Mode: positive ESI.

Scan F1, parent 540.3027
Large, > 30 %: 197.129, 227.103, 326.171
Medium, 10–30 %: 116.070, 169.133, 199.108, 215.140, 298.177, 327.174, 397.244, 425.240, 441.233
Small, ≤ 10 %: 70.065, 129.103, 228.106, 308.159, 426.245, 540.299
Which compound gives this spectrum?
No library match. Formula: undetermined. By mass alone: 116.070 C5H10NO2+, 70.065 C4H8N+. Observed at 3.4 min.

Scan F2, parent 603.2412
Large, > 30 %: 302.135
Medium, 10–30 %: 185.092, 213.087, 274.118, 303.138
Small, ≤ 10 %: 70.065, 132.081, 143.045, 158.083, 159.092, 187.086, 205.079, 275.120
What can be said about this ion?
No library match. Formula: undetermined. By mass alone: 143.045 C5H7N2O3+, 132.081 C9H10N+, 70.065 C4H8N+. Observed at 3.5 min.

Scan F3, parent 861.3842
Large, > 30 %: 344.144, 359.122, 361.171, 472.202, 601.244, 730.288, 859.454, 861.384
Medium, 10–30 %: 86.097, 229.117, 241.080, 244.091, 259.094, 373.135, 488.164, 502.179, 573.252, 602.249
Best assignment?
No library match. Formula: undetermined. By mass alone: 86.097 C5H12N+. Observed at 3.3 min.

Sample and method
Source given for the study: food metagenome
Acquired on: maXis
Study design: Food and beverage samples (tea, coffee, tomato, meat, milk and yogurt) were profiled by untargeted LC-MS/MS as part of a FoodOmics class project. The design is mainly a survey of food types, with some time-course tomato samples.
Run details: method: C18 reversed-phase UHPLC, maXis Impact, positive mode; extract: ethanol; material: beef
Dataset: Sytem wide MS class 2018 FoodOmics - Full
MassIVE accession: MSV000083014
